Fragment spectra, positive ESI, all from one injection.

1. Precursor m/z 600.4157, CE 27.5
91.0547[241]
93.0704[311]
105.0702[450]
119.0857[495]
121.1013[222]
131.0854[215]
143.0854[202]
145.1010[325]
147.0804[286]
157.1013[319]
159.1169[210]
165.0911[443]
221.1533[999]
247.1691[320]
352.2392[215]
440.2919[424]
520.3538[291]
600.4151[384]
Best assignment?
Low-mass fragments fit 165.0911 C10H13O2+, 159.1169 C12H15+, 157.1013 C12H13+, 145.1010 C11H13+, 143.0854 C11H11+, 131.0854 C10H11+, 121.1013 C9H13+, 119.0857 C9H11+, 105.0702 C8H9+, 93.0704 C7H9+, 91.0547 C7H7+. Possible markers: 91.0547 (benzyl or tropylium).

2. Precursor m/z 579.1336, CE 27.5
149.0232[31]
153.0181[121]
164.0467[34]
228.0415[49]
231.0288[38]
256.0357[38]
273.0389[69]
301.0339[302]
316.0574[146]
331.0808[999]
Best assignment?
Tentatively tricin 7-(6-malonylglucoside), COc1cc(-c2cc(=O)c3c(O)cc(OC4OC(COC(=O)CC(=O)O)C(O)C(O)C4O)cc3o2)cc(OC)c1O or a related isomer (C26H26O15, [M+H]+). Confidence 0.67.
Peak assignments: 153.0181 = C7H5O4+; 273.0389 = C14H9O6+; 301.0339 = C15H9O7+; 316.0574 = C16H12O7+•; 331.0808 = C17H15O7+

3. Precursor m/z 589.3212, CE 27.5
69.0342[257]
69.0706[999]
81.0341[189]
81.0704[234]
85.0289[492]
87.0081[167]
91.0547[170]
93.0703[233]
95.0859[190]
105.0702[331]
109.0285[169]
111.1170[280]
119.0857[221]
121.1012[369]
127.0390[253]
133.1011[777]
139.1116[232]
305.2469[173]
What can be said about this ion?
Ion C29H49O12+, likely [M+H]+ of C29H48O12; structure open. Confidence 0.78.
Peak assignments: 69.0342 = C4H5O+; 69.0706 = C5H9+; 81.0341 = C5H5O+; 81.0704 = C6H9+; 85.0289 = C4H5O2+; 87.0081 = C3H3O3+; 91.0547 = C7H7+; 93.0703 = C7H9+; 95.0859 = C7H11+; 105.0702 = C8H9+; 109.0285 = C6H5O2+; 111.1170 = C8H15+; 119.0857 = C9H11+; 121.1012 = C9H13+; 127.0390 = C6H7O3+; 133.1011 = C10H13+; 139.1116 = C9H15O+; 305.2469 = C20H33O2+

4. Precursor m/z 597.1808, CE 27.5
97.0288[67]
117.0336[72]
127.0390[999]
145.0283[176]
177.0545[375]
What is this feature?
Tentatively COc1cc(C=CC(=O)OCC2(O)COC(OCC3OC(Oc4c(C)occc4=O)C(O)C(O)C3O)C2O)ccc1O or a related isomer (C27H32O15, [M+H]+). Likely class: Cinnamic acids and derivatives. Confidence 0.52.
Peak assignments: 97.0288 = C5H5O2+; 117.0336 = C8H5O+; 127.0390 = C6H7O3+; 145.0283 = C9H5O2+; 177.0545 = C10H9O3+
Possible structures for C27H32O15 [M+H]+ (probability): COc1cc(C=CC(=O)OCC2(O)COC(OCC3OC(Oc4c(C)occc4=O)C(O)C(O)C3O)C2O)ccc1O: 39%; something else: 61%

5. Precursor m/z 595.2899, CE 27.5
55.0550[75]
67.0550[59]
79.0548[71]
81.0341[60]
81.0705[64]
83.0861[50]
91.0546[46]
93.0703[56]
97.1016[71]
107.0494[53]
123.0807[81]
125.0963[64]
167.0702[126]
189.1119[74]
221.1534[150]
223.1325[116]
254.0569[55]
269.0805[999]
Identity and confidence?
Ion formula probably C34H43O9+. Confidence 0.57.
Peak assignments: 55.0550 = C4H7+; 67.0550 = C5H7+; 79.0548 = C6H7+; 81.0341 = C5H5O+; 81.0705 = C6H9+; 83.0861 = C6H11+; 91.0546 = C7H7+; 93.0703 = C7H9+; 97.1016 = C7H13+; 107.0494 = C7H7O+; 123.0807 = C8H11O+; 125.0963 = C8H13O+; 167.0702 = C9H11O3+; 189.1119 = C9H17O4+; 221.1534 = C14H21O2+; 223.1325 = C13H19O3+; 269.0805 = C16H13O4+

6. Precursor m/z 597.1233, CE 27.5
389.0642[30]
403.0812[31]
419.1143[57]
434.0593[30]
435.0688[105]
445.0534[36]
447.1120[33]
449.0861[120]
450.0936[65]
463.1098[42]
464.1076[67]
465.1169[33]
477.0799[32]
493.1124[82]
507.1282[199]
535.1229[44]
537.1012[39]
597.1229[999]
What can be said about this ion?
Precursor loses C2H4O2 to 537.1012.

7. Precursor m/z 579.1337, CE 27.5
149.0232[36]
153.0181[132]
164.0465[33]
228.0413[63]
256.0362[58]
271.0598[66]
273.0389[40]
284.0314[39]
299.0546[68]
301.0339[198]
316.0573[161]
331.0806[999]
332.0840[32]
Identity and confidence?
Tentatively tricin 7-(6-malonylglucoside), COc1cc(-c2cc(=O)c3c(O)cc(OC4OC(COC(=O)CC(=O)O)C(O)C(O)C4O)cc3o2)cc(OC)c1O or a related isomer (C26H26O15, [M+H]+). Confidence 0.68.
Peak assignments: 153.0181 = C7H5O4+; 271.0598 = C15H11O5+; 273.0389 = C14H9O6+; 299.0546 = C16H11O6+; 301.0339 = C15H9O7+; 316.0573 = C16H12O7+•; 331.0806 = C17H15O7+

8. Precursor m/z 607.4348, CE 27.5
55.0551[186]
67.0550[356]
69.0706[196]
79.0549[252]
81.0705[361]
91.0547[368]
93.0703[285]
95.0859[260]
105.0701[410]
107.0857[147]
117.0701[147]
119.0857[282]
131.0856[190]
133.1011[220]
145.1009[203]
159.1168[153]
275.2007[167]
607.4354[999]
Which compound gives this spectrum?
Low-mass fragments fit 159.1168 C12H15+, 145.1009 C11H13+, 133.1011 C10H13+, 131.0856 C10H11+, 119.0857 C9H11+, 117.0701 C9H9+, 107.0857 C8H11+, 105.0701 C8H9+, 95.0859 C7H11+, 93.0703 C7H9+, 91.0547 C7H7+. Possible markers: 91.0547 (benzyl or tropylium).
